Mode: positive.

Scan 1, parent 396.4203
396.4205=100 [C26H54NO+ precursor],
326.3428=18 [C21H44NO+ (loss of C5H10)],
327.3455=5,
209.0775=1,
158.1539=1 [C9H20NO+],
172.1716=1,
181.0846=1,
223.0950=1
Annotation: Composition C26H54NO+; not identified further. A better scan would help confirm this. Estimated probability 0.98. Elutes at 7.1 min.

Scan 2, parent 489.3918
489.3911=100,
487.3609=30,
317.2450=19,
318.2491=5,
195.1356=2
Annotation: Composition C29H54NaO4+; not identified further. This ion alone may not settle the call. Elutes at 7.1 min.

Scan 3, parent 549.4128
549.4129=100 [C31H58NaO6+ precursor],
377.2660=25 [C21H38NaO4+ (loss of C10H20O2)],
393.2985=7,
378.2708=6,
379.2798=4,
363.2505=2 [C20H36NaO4+ (loss of C11H22O2)],
546.4057=2,
547.3663=2,
337.2293=2,
376.2778=2,
298.3486=2,
365.2675=2 [C22H37O4+ (loss of C9H21NaO2)],
394.3015=2,
351.2527=1 [C21H35O4+ (loss of C10H23NaO2)],
181.0807=1,
380.2859=1,
279.1581=1,
395.2998=1,
179.1071=1,
323.1429=1
Annotation: Best ion formula, uncertain: C31H58NaO6+. Elutes at 7.1 min.

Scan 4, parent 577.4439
577.4437=100 [C33H62NaO6+ precursor],
575.4128=11,
405.2978=11 [C23H42NaO4+ (loss of C10H20O2)],
379.2828=8,
393.2969=7 [C22H42NaO4+ (loss of C11H20O2)],
407.3124=7 [C23H44NaO4+ (loss of C10H18O2)],
365.2660=6 [C20H38NaO4+],
406.3011=3,
366.2695=2,
394.2984=2,
408.3186=1,
380.2867=1,
193.1204=1 [C10H18NaO2+],
235.1685=1 [C15H23O2+],
221.1541=1 [C14H21O2+],
409.3307=1 [C25H45O4+ (loss of C8H17NaO2)],
195.1356=1 [C10H20NaO2+],
518.4533=1,
575.3264=1,
209.0771=1
Annotation: Best ion formula, uncertain: C33H62NaO6+. Estimated probability 0.55. Elutes at 7.1 min.

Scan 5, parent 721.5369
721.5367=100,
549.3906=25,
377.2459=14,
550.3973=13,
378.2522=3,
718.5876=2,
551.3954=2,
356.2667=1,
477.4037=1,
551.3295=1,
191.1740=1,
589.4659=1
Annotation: Candidate ion formulas, none certain: C41H73N2O8+, score 0.31. Elutes at 7.2 min.

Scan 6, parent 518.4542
155.1424=100 [C10H19O+],
348.3265=64 [C23H42NO+ (loss of C8H19NaO2)],
241.2163=42 [C15H29O2+],
205.1965=36,
173.1517=31,
518.4531=26 [C31H61NNaO3+ precursor],
223.2050=20 [C15H27O+],
515.3505=17,
236.0967=15,
293.1344=14,
225.0396=14,
349.3271=13
Annotation: Likely formula C31H61NO3 ([M+Na]+, ion C31H61NNaO3+). This ion alone may not settle the call. Estimated probability 0.79. Elutes at 7.2 min.

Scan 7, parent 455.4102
155.1429=100 [C10H19O+],
173.1538=54 [C10H21O2+],
205.1953=45 [C15H25+],
223.2061=40 [C15H27O+],
149.1320=22 [C11H17+],
241.2166=18 [C15H29O2+],
156.1465=13,
153.1277=13 [C10H17O+],
167.1431=8 [C11H19O+],
163.1476=8 [C12H19+],
206.1978=6,
224.2087=6,
191.1634=6 [C10H23O3+],
174.1574=5,
181.1607=3
Annotation: Likely formula C28H54O4 ([M+H]+, ion C28H55O4+). Estimated probability 0.99. Elutes at 7.2 min.
Ranked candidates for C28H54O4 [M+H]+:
  12-decanoyloxyoctadecanoic acid, CCCCCCCCCC(=O)OC(CCCCCC)CCCCCCCCCCC(=O)O 0.18
  CCCCCCCCCCCCCCCC(CC(=O)O)OC(=O)CCCCCCCCC (in silico) 0.05
  FAHFA 28:0, CCCCCCCCCC(=O)OC(CCCCCCCCC)CCCCCCCC(=O)O 0.04
  none of these 0.73

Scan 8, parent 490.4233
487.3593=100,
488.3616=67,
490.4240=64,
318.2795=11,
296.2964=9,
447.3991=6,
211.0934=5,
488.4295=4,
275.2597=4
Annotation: Composition C29H57NNaO3+; not identified further. This ion alone may not settle the call. Much of the strong signal is not assigned to this ion. Elutes at 7.2 min.

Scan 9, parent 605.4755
605.4753=100 [C35H66NaO6+ precursor],
449.3612=36,
435.3453=16,
450.3650=11,
413.3416=11,
603.4938=5,
149.1320=4 [C11H17+],
436.3464=4,
603.4048=3,
161.1335=3,
255.1204=2 [C11H20NaO5+],
602.4870=2,
307.1532=2,
175.1499=2,
603.3062=2,
155.1041=2 [C7H16NaO2+],
399.3296=2,
464.3781=2,
243.1727=2 [C15H24NaO+],
431.3497=2 [C26H48NaO3+ (loss of C9H18O3)],
147.1175=2 [C11H15+],
363.2116=2
Annotation: Best ion formula, uncertain: C35H66NaO6+. A better scan would help confirm this. Estimated probability 0.73. Elutes at 7.3 min.

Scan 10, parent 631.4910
631.4912=100 [C37H68NaO6+ precursor],
475.3753=39 [C28H52NaO4+ (loss of C9H16O2)],
459.3431=34 [C27H48NaO4+ (loss of C10H20O2)],
629.5142=17,
476.3771=10,
460.3477=9,
321.2415=7 [C20H33O3+],
303.2318=6 [C20H31O2+],
461.3433=2,
329.1613=2,
477.3799=2,
197.1140=1,
629.3218=1,
237.1123=1,
391.2022=1,
629.4323=1,
195.0999=1,
309.1341=1,
322.2389=1,
223.0928=1,
611.5359=1
Annotation: Best ion formula, uncertain: C37H68NaO6+. This ion alone may not settle the call. Estimated probability 0.75. Elutes at 7.4 min.

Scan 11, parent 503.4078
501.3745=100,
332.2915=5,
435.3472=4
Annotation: Best ion formula, uncertain: C30H56NaO4+. A better scan would help confirm this. Much of the strong signal is not assigned to this ion. Elutes at 7.4 min.

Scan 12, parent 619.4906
619.4911=100 [C36H68NaO6+ precursor],
449.3603=24 [C26H50NaO4+ (loss of C10H18O2)],
435.3447=17 [C25H48NaO4+ (loss of C11H20O2)],
617.5130=14,
447.3447=7 [C26H48NaO4+ (loss of C10H20O2)],
450.3632=6,
477.3921=5,
436.3476=5,
540.0060=5,
448.3479=3,
558.0127=2,
477.9926=1,
478.3957=1,
393.9680=1,
415.9697=1
Annotation: Best ion formula, uncertain: C36H68NaO6+. Estimated probability 0.64. Elutes at 7.5 min.
Ranked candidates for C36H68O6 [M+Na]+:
  2,2-bis(decanoyloxymethyl)butyl decanoate, CCCCCCCCCC(=O)OCC(CC)(COC(=O)CCCCCCCCC)COC(=O)CCCCCCCCC 0.19
  none of these 0.81

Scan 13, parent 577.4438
577.4444=100 [C33H62NaO6+ precursor],
575.4130=36,
405.2966=25 [C23H42NaO4+ (loss of C10H20O2)],
406.3004=9,
517.4221=6 [C31H58NaO4+ (loss of C2H4O2)],
379.2833=6 [C23H39O4+ (loss of C10H23NaO2)],
309.2044=4 [C16H30NaO4+],
253.1779=4 [C13H26NaO3+],
365.2664=4 [C20H38NaO4+],
337.2381=3 [C20H33O4+],
518.4222=2,
351.2519=1,
181.0837=1,
380.2793=1
Annotation: Likely formula C33H62O6 ([M+Na]+, ion C33H62NaO6+). A better scan would help confirm this. Estimated probability 0.75. Elutes at 7.5 min.

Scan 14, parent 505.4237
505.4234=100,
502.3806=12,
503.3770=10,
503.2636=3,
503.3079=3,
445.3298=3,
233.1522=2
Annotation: Best ion formula, uncertain: C30H58NaO4+. A better scan would help confirm this. Elutes at 7.6 min.

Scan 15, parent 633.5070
633.5071=100 [C37H70NaO6+ precursor],
449.3609=21,
435.3438=20 [C25H48NaO4+ (loss of C12H22O2)],
436.3477=5,
450.3648=5,
461.3591=3 [C27H50NaO4+ (loss of C10H20O2)],
477.3953=3 [C30H53O4+ (loss of C7H17NaO2)],
631.5249=2,
462.3678=2,
451.3665=1,
478.3973=1,
437.3454=1,
463.3680=1
Annotation: Best ion formula, uncertain: C37H70NaO6+. Estimated probability 0.55. Elutes at 7.7 min.

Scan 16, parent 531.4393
531.4390=100 [C32H60NaO4+ precursor],
359.2927=17 [C22H40NaO2+ (loss of C10H20O2)],
345.2787=4,
360.2974=3,
338.3428=1,
489.3889=1,
195.1367=1,
346.2837=1,
361.2991=1
Annotation: Best ion formula, uncertain: C32H60NaO4+. Estimated probability 0.65. Elutes at 7.8 min.

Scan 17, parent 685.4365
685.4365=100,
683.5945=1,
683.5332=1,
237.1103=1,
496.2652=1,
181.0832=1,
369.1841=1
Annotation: Best ion formula, uncertain: C42H63NaO4P+. This ion alone may not settle the call. Elutes at 7.8 min.

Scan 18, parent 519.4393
519.4391=100 [C31H60NaO4+ precursor],
347.2921=14 [C21H40NaO2+ (loss of C10H20O2)],
348.2973=3,
477.3921=3 [C28H54NaO4+ (loss of C3H6)],
517.3707=2,
195.1355=2 [C10H20NaO2+],
478.3963=1
Annotation: Likely CCCCCCCCCCCCCCCCCCCC(OC(=O)CCCCCCCCC)C(=O)O or a close isomer (C31H60O4, [M+Na]+). This ion alone may not settle the call. Estimated probability 0.84. Elutes at 7.9 min.

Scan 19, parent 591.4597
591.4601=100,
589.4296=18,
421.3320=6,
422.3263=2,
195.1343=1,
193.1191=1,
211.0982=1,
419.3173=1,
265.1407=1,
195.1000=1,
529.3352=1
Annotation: Best ion formula, uncertain: C34H64NaO6+. A better scan would help confirm this. Elutes at 8.0 min.

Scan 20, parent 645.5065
645.5071=100 [C38H70NaO6+ precursor],
473.3593=41 [C28H50NaO4+ (loss of C10H20O2)],
474.3652=14,
475.3735=8,
351.2529=5 [C21H35O4+],
476.3814=3,
329.1568=1,
309.2085=1
Annotation: Best ion formula, uncertain: C38H70NaO6+. A better scan would help confirm this. Estimated probability 0.78. Elutes at 8.0 min.

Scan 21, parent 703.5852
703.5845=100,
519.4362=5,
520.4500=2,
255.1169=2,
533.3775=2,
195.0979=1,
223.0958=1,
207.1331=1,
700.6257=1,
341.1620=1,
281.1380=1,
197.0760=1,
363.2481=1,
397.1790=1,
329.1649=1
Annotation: Best ion formula, uncertain: C42H80NaO6+. A better scan would help confirm this. Elutes at 8.0 min.

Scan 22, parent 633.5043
633.5056=100 [C37H70NaO6+ precursor],
309.2037=25 [C16H30NaO4+],
461.3596=7 [C27H50NaO4+ (loss of C10H20O2)],
310.2072=4,
435.3441=3 [C25H48NaO4+ (loss of C12H22O2)],
591.4568=3 [C34H64NaO6+ (loss of C3H6)],
462.3648=2,
337.2332=2,
592.4579=2,
631.5253=1,
347.2937=1 [C23H39O2+]
Annotation: Best ion formula, uncertain: C37H70NaO6+. Elutes at 8.1 min.

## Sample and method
Instrument: maXis
Material: synthetic acyl ester mixture with fatty acid C10:0
Run type: standard
Method: LC-MS/MS, maXis Q-ToF, positive mode
Title: Synthetic mixtures of acyl esters
Repository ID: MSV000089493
